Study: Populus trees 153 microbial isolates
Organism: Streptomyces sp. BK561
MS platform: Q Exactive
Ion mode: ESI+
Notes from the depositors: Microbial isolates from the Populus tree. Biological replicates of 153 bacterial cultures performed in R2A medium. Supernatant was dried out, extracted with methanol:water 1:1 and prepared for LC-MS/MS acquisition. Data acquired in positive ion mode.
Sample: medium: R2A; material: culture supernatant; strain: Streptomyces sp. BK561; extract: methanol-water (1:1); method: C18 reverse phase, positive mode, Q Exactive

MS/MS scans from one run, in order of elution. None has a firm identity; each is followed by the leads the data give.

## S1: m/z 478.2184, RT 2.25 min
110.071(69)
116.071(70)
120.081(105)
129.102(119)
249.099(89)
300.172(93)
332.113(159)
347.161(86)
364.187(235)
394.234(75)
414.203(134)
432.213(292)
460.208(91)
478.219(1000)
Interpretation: Likely formula C23H31N3O8 ([M+H]+, ion C23H32N3O8+). Confidence 0.84.
Peak formulas, by exact mass: m/z 478.219 precursor; m/z 460.208 C23H30N3O7+ (H2O lost); m/z 432.213 C22H30N3O6+ (CH2O2 lost); m/z 414.203 C22H28N3O5+ (CH2O2 + H2O lost); m/z 394.234 C20H32N3O5+ (C3O3 lost); m/z 364.187 C18H26N3O5+ (C5H6O3 lost); m/z 347.161 C18H23N2O5+ (C5H9NO3 lost); m/z 332.113 C17H18NO6+ (C6H14N2O2 lost); m/z 300.172 C17H22N3O2+ (C6H10O6 lost); m/z 129.102 C6H13N2O+; m/z 116.071 C5H10NO2+; m/z 110.071 C5H8N3+

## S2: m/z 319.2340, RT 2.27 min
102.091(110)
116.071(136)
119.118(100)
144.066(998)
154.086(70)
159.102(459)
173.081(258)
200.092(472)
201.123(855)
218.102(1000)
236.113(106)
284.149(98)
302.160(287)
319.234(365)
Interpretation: Likely formula C14H30N4O4 ([M+H]+, ion C14H31N4O4+). A better scan would help confirm this. Confidence 0.85.
Possible structures for C14H30N4O4 [M+H]+ (probability): NCCCCCN(O)C(=O)CCC(=O)NCCCCCNO (in silico) (14%); NCCCCCN(O)C(=O)CCC(=O)N(O)CCCCCN (in silico) (3%); none of these (83%)
Peak formulas, by exact mass: m/z 319.234 precursor; m/z 201.123 C9H17N2O3+ (C5H14N2O lost); m/z 173.081 C8H13O4+ (C6H18N4 lost); m/z 159.102 C8H15O3+ (C6H16N4O lost); m/z 154.086 C8H12NO2+ (C6H19N3O2 lost); m/z 144.066 C6H10NO3+ (C8H21N3O lost); m/z 119.118 C5H15N2O+; m/z 116.071 C5H10NO2+; m/z 102.091 C5H12NO+

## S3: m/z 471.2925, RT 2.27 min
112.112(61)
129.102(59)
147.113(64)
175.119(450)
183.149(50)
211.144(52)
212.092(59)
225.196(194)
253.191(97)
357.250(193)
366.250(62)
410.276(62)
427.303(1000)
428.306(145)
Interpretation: Mass differences fit CO2 to 427.303. Fragments with one fitting formula: 147.113 C6H15N2O2+, 129.102 C6H13N2O+, 112.112 C7H14N+. Formula candidates: C21H39N6O6+ 0.26. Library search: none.

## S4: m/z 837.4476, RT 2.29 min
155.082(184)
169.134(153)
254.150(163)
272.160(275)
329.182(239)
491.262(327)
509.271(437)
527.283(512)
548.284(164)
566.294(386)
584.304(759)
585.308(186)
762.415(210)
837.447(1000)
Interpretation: Mass differences fit C2H5NO2 to 762.415. Fragments with one fitting formula: 169.134 C9H17N2O+, 155.082 C7H11N2O2+. Formula: undetermined. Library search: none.

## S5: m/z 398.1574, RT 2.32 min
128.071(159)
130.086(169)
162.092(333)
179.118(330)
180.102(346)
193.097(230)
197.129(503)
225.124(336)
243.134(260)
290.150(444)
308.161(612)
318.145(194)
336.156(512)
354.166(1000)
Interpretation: Fragments with one fitting formula: 130.086 C6H12NO2+, 128.071 C6H10NO2+. Formula: undetermined. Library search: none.

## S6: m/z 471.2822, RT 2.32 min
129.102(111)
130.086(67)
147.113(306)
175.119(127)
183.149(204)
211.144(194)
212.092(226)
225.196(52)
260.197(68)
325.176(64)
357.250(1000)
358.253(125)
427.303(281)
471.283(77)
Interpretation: Likely formula C22H38N4O7 ([M+H]+, ion C22H39N4O7+). Confidence 0.81.
Peak formulas, by exact mass: m/z 471.283 precursor; m/z 357.250 C17H33N4O4+ (C5H6O3 lost); m/z 325.176 C16H25N2O5+ (C6H14N2O2 lost); m/z 260.197 C12H26N3O3+; m/z 225.196 C13H25N2O+; m/z 212.092 C10H14NO4+; m/z 211.144 C11H19N2O2+; m/z 183.149 C10H19N2O+; m/z 175.119 C6H15N4O2+; m/z 147.113 C6H15N2O2+; m/z 130.086 C6H12NO2+; m/z 129.102 C6H13N2O+

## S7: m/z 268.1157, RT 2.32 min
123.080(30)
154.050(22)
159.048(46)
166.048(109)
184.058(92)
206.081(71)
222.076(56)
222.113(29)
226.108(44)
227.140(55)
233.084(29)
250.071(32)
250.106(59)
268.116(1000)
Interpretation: Ion formula probably C11H19NNaO5+.

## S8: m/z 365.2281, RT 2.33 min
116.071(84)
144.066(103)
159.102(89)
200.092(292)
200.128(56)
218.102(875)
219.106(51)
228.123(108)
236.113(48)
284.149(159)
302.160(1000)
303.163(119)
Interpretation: Fragments with one fitting formula: 159.102 C8H15O3+, 144.066 C6H10NO3+, 116.071 C5H10NO2+. Formula candidates: C16H33N2O7+ 0.41. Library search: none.

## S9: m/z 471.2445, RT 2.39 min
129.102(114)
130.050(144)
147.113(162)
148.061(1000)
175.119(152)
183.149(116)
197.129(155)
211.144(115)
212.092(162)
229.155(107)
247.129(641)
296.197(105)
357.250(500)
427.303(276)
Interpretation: Likely formula C21H34N4O8 ([M+H]+, ion C21H35N4O8+). Confidence 0.76.
Peak formulas, by exact mass: m/z 357.250 C17H33N4O4+ (C4H2O4 lost); m/z 296.197 C15H26N3O3+ (C6H9NO5 lost); m/z 247.129 C10H19N2O5+; m/z 229.155 C11H21N2O3+; m/z 212.092 C10H14NO4+; m/z 211.144 C11H19N2O2+; m/z 197.129 C10H17N2O2+; m/z 183.149 C10H19N2O+; m/z 175.119 C6H15N4O2+; m/z 148.061 C5H10NO4+; m/z 147.113 C6H15N2O2+; m/z 130.050 C5H8NO3+; m/z 129.102 C6H13N2O+

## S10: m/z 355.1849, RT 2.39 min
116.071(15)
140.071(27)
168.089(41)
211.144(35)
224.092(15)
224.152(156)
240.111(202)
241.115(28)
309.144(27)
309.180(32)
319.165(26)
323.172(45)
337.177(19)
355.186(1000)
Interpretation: Ion formula probably C17H27N2O6+. A better scan would help confirm this. Confidence 0.66.
Peak formulas, by exact mass: m/z 355.186 precursor; m/z 337.177 C17H25N2O5+ (H2O lost); m/z 319.165 C17H23N2O4+ (2 H2O lost); m/z 309.180 C16H25N2O4+ (CH2O2 lost); m/z 309.144 C15H21N2O5+ (C2H6O lost); m/z 240.111 C11H16N2O4+•; m/z 224.152 C12H20N2O2+•; m/z 224.092 C11H14NO4+ (C6H13NO2 lost); m/z 211.144 C11H19N2O2+ (C6H8O4 lost); m/z 168.089 C8H12N2O2+•; m/z 140.071 C7H10NO2+; m/z 116.071 C5H10NO2+

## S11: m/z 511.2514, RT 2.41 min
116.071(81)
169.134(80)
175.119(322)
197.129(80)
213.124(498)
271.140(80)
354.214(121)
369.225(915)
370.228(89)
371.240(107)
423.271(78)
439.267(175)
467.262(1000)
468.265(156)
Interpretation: Mass differences fit CO2 to 467.262. Fragments with one fitting formula: 169.134 C9H17N2O+, 116.071 C5H10NO2+. Formula candidates: C22H35N6O8+ 0.23. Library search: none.

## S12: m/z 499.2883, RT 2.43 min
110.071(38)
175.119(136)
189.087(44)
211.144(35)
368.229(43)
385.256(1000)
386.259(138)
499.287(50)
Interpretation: Ion formula probably C22H39N6O7+. Confidence 0.55.
Peak formulas, by exact mass: m/z 499.287 precursor; m/z 385.256 C17H33N6O4+ (C5H6O3 lost); m/z 368.229 C17H30N5O4+ (C5H9NO3 lost); m/z 189.087 C7H13N2O4+; m/z 175.119 C6H15N4O2+

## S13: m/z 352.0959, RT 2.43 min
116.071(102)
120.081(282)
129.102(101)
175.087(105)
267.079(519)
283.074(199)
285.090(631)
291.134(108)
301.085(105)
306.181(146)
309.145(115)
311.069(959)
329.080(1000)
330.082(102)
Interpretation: Fragments with one fitting formula: 129.102 C6H13N2O+, 116.071 C5H10NO2+. Formula: undetermined. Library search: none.

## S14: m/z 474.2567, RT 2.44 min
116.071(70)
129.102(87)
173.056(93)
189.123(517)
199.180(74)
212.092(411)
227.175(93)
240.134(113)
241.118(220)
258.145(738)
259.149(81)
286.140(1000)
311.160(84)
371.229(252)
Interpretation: Likely formula C20H35N5O8 ([M+H]+, ion C20H36N5O8+). Confidence 0.87.
Peak formulas, by exact mass: m/z 371.229 C17H31N4O5+ (C3H5NO3 lost); m/z 311.160 C15H23N2O5+ (C5H13N3O3 lost); m/z 286.140 C12H20N3O5+ (C8H16N2O3 lost); m/z 258.145 C11H20N3O4+; m/z 241.118 C11H17N2O4+; m/z 240.134 C11H18N3O3+; m/z 227.175 C12H23N2O2+; m/z 212.092 C10H14NO4+; m/z 199.180 C11H23N2O+; m/z 189.123 C8H17N2O3+; m/z 173.056 C6H9N2O4+; m/z 129.102 C6H13N2O+; m/z 116.071 C5H10NO2+

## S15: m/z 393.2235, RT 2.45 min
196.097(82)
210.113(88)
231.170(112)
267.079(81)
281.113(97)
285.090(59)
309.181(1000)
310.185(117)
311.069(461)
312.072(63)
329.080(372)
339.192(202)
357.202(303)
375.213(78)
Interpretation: Ion formula probably C17H33N2O8+. Confidence 0.67.
Peak formulas, by exact mass: m/z 375.213 C17H31N2O7+ (H2O lost); m/z 357.202 C17H29N2O6+ (2 H2O lost); m/z 339.192 C17H27N2O5+ (3 H2O lost); m/z 309.181 C16H25N2O4+ (CH8O4 lost); m/z 231.170 C11H23N2O3+ (C6H10O5 lost); m/z 210.113 C11H16NO3+ (C6H17NO5 lost); m/z 196.097 C10H14NO3+ (C7H19NO5 lost)

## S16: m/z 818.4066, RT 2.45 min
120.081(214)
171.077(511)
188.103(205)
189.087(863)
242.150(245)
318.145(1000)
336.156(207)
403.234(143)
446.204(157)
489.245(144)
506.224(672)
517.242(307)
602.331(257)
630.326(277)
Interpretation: Fragments with one fitting formula: 171.077 C7H11N2O3+. Formula: undetermined. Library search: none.

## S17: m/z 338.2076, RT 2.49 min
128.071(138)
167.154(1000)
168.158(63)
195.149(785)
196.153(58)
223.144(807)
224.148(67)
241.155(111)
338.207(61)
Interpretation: Likely formula C17H27N3O4 ([M+H]+, ion C17H28N3O4+). Confidence 0.89.
Peak formulas, by exact mass: m/z 338.207 precursor; m/z 241.155 C12H21N2O3+ (C5H7NO lost); m/z 223.144 C12H19N2O2+ (C5H9NO2 lost); m/z 195.149 C11H19N2O+ (C6H9NO3 lost); m/z 167.154 C10H19N2+ (C7H9NO4 lost); m/z 128.071 C6H10NO2+

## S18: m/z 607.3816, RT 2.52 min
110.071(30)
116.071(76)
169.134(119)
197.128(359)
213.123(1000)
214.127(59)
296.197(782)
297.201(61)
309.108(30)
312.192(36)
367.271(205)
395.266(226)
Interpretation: [M+H]+ of C30H50N6O7; a weak lead is CC(C)C(NC(=O)C1CCCN1)C(=O)NC(C(=O)NC(C(=O)N1CCCC1C(=O)N1CCCC1C(=O)O)C(C)C)C(C)C or something close to it. Confidence 0.65.
Possible structures for C30H50N6O7 [M+H]+ (probability): CC(C)C(NC(=O)C1CCCN1)C(=O)NC(C(=O)NC(C(=O)N1CCCC1C(=O)N1CCCC1C(=O)O)C(C)C)C(C)C (65%); CC(C)C(N)C(=O)N1CCCC1C(=O)NC(C(=O)NC(C(=O)N1CCCC1C(=O)N1CCCC1C(=O)O)C(C)C)C(C)C (in silico) (4%); none of these (31%)
Peak formulas, by exact mass: m/z 395.266 C20H35N4O4+; m/z 296.197 C15H26N3O3+; m/z 213.123 C10H17N2O3+; m/z 197.128 C10H17N2O2+; m/z 169.134 C9H17N2O+; m/z 116.071 C5H10NO2+

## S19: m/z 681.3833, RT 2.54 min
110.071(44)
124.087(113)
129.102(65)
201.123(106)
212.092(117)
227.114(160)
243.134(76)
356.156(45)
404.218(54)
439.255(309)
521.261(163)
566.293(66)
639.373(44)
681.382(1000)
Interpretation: Mass differences fit C2H2O to 639.373. Fragments with one fitting formula: 129.102 C6H13N2O+, 124.087 C6H10N3+, 110.071 C5H8N3+. Formula: undetermined. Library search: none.

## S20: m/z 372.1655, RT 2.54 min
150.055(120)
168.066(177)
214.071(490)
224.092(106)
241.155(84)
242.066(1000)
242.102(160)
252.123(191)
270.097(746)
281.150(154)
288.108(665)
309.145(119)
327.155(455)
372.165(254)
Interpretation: Likely formula C17H25NO8 ([M+H]+, ion C17H26NO8+). A better scan would help confirm this. Confidence 0.88.
Peak formulas, by exact mass: m/z 372.165 precursor; m/z 288.108 C12H18NO7+ (C5H8O lost); m/z 270.097 C12H16NO6+ (C5H10O2 lost); m/z 252.123 C13H18NO4+ (C4H8O4 lost); m/z 242.102 C11H16NO5+ (C6H10O3 lost); m/z 242.066 C10H12NO6+ (C7H14O2 lost); m/z 224.092 C11H14NO4+ (C6H12O4 lost); m/z 214.071 C9H12NO5+ (C8H14O3 lost); m/z 168.066 C8H10NO3+; m/z 150.055 C8H8NO2+

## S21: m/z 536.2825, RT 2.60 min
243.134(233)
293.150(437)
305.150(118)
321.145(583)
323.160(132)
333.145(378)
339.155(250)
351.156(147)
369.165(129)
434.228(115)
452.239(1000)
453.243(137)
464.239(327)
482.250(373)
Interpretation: Mass differences fit 3 H2O to 482.250. Formula: undetermined. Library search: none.

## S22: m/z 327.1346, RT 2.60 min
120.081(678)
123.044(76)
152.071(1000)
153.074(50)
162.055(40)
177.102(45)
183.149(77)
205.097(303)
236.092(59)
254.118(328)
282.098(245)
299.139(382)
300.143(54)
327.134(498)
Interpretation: Likely formula C18H18N2O4 ([M+H]+, ion C18H19N2O4+). Confidence 0.87.
Possible structures for C18H18N2O4 [M+H]+ (probability): O=C1NC(Cc2ccc(O)c(O)c2)C(=O)NC1Cc1ccccc1 (43%); none of these (57%)
Peak formulas, by exact mass: m/z 327.134 precursor; m/z 299.139 C17H19N2O3+ (CO lost); m/z 254.118 C16H16NO2+ (C2H3NO2 lost); m/z 236.092 C12H14NO4+ (C6H5N lost); m/z 205.097 C11H13N2O2+ (C7H6O2 lost); m/z 177.102 C10H13N2O+ (C8H6O3 lost); m/z 162.055 C9H8NO2+ (C9H11NO2 lost); m/z 152.071 C8H10NO2+ (C10H9NO2 lost); m/z 123.044 C7H7O2+

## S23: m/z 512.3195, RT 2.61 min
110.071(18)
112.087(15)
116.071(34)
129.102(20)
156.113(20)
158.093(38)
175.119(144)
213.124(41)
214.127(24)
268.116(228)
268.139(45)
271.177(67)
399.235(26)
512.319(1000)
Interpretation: Likely formula C23H41N7O6 ([M+H]+, ion C23H42N7O6+). Confidence 0.79.
Peak formulas, by exact mass: m/z 512.319 precursor; m/z 399.235 C17H31N6O5+ (C6H11NO lost); m/z 271.177 C12H23N4O3+; m/z 268.116 C9H14N7O3+; m/z 213.124 C10H17N2O3+; m/z 175.119 C6H15N4O2+; m/z 158.093 C6H12N3O2+; m/z 156.113 C7H14N3O+; m/z 129.102 C6H13N2O+; m/z 116.071 C5H10NO2+; m/z 112.087 C5H10N3+; m/z 110.071 C5H8N3+

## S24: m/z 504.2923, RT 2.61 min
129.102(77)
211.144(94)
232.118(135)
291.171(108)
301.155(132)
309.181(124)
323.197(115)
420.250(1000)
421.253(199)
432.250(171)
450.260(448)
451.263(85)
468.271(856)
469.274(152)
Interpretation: Mass differences fit 2 H2O to 468.271, 3 H2O to 450.260. Fragments with one fitting formula: 129.102 C6H13N2O+. Formula: undetermined. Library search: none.

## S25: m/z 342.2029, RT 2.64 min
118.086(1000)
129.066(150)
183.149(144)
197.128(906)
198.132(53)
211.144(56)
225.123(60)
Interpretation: Ion formula probably C16H28N3O5+. Confidence 0.85.
Peak formulas, by exact mass: m/z 225.123 C11H17N2O3+ (C5H11NO2 lost); m/z 211.144 C11H19N2O2+ (C5H9NO3 lost); m/z 197.128 C10H17N2O2+ (C6H11NO3 lost); m/z 183.149 C10H19N2O+ (C6H9NO4 lost); m/z 129.066 C5H9N2O2+; m/z 118.086 C5H12NO2+

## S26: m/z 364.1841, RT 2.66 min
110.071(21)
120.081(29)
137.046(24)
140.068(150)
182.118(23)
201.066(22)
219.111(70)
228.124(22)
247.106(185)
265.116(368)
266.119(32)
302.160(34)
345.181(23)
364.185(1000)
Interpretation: Likely formula C16H27N3O5 ([M+Na]+, ion C16H27N3NaO5+). Confidence 0.89.
Peak formulas, by exact mass: m/z 364.185 precursor; m/z 265.116 C11H18N2NaO4+ (C5H9NO lost); m/z 247.106 C11H16N2NaO3+ (C5H11NO2 lost); m/z 228.124 C11H18NO4+ (C5H9N2NaO lost); m/z 219.111 C10H16N2NaO2+ (C6H11NO3 lost); m/z 182.118 C10H16NO2+ (C6H11N2NaO3 lost); m/z 140.068 C5H11NNaO2+; m/z 110.071 C5H8N3+

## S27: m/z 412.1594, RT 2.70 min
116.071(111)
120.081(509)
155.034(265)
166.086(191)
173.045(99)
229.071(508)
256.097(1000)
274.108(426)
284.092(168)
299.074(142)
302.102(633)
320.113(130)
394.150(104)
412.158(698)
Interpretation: Ion formula probably C19H26NO9+. This ion alone may not settle the call. Confidence 0.65.
Peak formulas, by exact mass: m/z 412.158 precursor; m/z 394.150 C19H24NO8+ (H2O lost); m/z 320.113 C16H18NO6+ (C3H8O3 lost); m/z 302.102 C16H16NO5+ (C3H10O4 lost); m/z 284.092 C16H14NO4+ (C3H12O5 lost); m/z 274.108 C15H16NO4+ (C4H10O5 lost); m/z 229.071 C10H13O6+ (C9H13NO3 lost); m/z 173.045 C7H9O5+; m/z 166.086 C9H12NO2+; m/z 155.034 C7H7O4+; m/z 116.071 C5H10NO2+

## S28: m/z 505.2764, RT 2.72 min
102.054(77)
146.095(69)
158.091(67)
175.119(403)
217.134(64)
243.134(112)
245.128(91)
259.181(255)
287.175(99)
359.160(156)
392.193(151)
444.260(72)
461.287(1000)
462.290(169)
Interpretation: Likely formula C24H36N6O6 ([M+H]+, ion C24H37N6O6+). Confidence 0.83.
Peak formulas, by exact mass: m/z 461.287 C23H37N6O4+ (CO2 lost); m/z 444.260 C23H34N5O4+ (CH3NO2 lost); m/z 392.193 C18H26N5O5+ (C6H11NO lost); m/z 359.160 C19H23N2O5+ (C5H14N4O lost); m/z 287.175 C17H23N2O2+; m/z 259.181 C16H23N2O+; m/z 245.128 C14H17N2O2+; m/z 243.134 C11H19N2O4+; m/z 217.134 C13H17N2O+; m/z 175.119 C6H15N4O2+

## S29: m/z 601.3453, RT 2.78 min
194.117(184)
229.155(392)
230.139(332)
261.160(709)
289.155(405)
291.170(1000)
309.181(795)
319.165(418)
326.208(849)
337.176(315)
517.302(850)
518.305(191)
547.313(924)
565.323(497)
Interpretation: Likely formula C28H48N4O10 ([M+H]+, ion C28H49N4O10+). Confidence 0.72.
Peak formulas, by exact mass: m/z 565.323 C28H45N4O8+ (2 H2O lost); m/z 547.313 C28H43N4O7+ (3 H2O lost); m/z 337.176 C17H25N2O5+; m/z 326.208 C16H28N3O4+; m/z 319.165 C17H23N2O4+; m/z 309.181 C16H25N2O4+; m/z 291.170 C16H23N2O3+; m/z 289.155 C16H21N2O3+; m/z 261.160 C15H21N2O2+; m/z 230.139 C11H20NO4+; m/z 229.155 C11H21N2O3+; m/z 194.117 C11H16NO2+
